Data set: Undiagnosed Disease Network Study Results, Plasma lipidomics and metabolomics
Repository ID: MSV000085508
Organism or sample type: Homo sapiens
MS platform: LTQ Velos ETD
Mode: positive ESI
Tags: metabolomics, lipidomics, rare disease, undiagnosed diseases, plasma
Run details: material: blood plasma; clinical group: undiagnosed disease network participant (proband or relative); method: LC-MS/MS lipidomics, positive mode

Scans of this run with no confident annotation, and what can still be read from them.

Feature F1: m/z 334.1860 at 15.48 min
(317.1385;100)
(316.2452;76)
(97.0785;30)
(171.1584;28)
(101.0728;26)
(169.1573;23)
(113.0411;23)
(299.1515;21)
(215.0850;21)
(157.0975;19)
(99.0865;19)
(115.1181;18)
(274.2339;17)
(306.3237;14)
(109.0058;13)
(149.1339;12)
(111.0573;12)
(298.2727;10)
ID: Best ion formula, uncertain: C15H28NO7+. This scan alone may not settle the call.

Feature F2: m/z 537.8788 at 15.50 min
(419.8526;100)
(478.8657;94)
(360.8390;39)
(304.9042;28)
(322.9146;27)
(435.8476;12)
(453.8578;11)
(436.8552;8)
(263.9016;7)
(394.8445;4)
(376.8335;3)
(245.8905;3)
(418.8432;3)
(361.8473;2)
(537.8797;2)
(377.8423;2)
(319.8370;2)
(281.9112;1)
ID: Likely inorganic or metal-containing ion. (p = 0.80)

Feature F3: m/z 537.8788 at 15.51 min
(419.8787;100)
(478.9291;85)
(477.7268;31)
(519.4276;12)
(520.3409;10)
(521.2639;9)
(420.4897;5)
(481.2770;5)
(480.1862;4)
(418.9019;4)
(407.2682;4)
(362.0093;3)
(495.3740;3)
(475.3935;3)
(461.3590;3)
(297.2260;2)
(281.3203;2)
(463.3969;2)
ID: Likely inorganic or metal-containing ion. (p = 0.80)

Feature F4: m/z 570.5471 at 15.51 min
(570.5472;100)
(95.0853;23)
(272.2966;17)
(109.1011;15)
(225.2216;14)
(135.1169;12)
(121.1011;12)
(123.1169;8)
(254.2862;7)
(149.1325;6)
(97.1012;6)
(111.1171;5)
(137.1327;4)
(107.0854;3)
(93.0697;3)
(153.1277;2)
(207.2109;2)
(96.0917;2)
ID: Fragments with one fitting formula: 153.1277 C10H17O+, 149.1325 C11H17+, 137.1327 C10H17+, 135.1169 C10H15+, 123.1169 C9H15+, 121.1011 C9H13+, 111.1171 C8H15+, 109.1011 C8H13+, 107.0854 C8H11+, 97.1012 C7H13+, 95.0853 C7H11+, 93.0697 C7H9+.

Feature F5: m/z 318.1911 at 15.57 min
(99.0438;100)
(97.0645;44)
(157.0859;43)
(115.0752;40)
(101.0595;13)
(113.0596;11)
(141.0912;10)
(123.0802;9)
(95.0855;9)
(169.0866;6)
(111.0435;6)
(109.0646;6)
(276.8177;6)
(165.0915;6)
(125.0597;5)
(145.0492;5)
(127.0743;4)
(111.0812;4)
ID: Ion C15H28NO6+, likely [M+NH4]+ of C15H24O6; structure open. (p = 0.87).
Annotated peaks: m/z 95.0855 C7H11+; m/z 97.0645 C6H9O+; m/z 99.0438 C5H7O2+; m/z 101.0595 C5H9O2+; m/z 109.0646 C7H9O+; m/z 111.0435 C6H7O2+; m/z 111.0812 C7H11O+; m/z 113.0596 C6H9O2+; m/z 115.0752 C6H11O2+; m/z 123.0802 C8H11O+; m/z 125.0597 C7H9O2+; m/z 141.0912 C8H13O2+; m/z 145.0492 C6H9O4+; m/z 157.0859 C8H13O3+; m/z 165.0915 C10H13O2+; m/z 169.0866 C9H13O3+
Structure candidates for C15H24O6 [M+NH4]+, most likely first: CC=COC1C(C2COC(C)(C)O2)OC2OC(C)(C)OC21 (0.11); not listed (0.89)

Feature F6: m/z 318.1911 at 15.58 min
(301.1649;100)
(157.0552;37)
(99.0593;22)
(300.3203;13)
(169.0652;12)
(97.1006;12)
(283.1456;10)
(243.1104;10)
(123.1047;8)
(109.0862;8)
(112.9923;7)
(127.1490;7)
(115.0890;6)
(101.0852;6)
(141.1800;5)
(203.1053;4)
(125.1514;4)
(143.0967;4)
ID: Ion C15H28NO6+, likely [M+NH4]+ of C15H24O6; structure open. This scan alone may not settle the call. (p = 0.84).
Annotated peaks: m/z 97.1006 C7H13+; m/z 127.1490 C9H19+; m/z 169.0652 C12H9O+; m/z 301.1649 C15H25O6+ (NH3 lost)
Structure candidates for C15H24O6 [M+NH4]+, most likely first: CC=COC1C(C2COC(C)(C)O2)OC2OC(C)(C)OC21 (0.10); not listed (0.90)

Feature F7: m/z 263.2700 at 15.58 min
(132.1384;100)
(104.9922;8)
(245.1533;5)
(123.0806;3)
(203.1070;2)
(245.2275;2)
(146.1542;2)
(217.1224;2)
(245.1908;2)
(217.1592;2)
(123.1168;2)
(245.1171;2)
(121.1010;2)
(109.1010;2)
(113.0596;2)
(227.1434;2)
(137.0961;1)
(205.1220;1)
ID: Best ion formula, uncertain: C14H35N2O2+. (p = 0.74).
Annotated peaks: m/z 132.1384 C7H18NO+

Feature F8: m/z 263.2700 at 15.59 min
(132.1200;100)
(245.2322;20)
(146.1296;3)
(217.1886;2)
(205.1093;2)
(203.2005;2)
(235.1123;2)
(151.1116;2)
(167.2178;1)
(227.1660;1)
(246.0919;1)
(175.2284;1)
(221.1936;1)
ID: Best ion formula, uncertain: C14H35N2O2+. This scan alone may not settle the call. Some main peaks are unassigned, so the spectrum may be mixed.
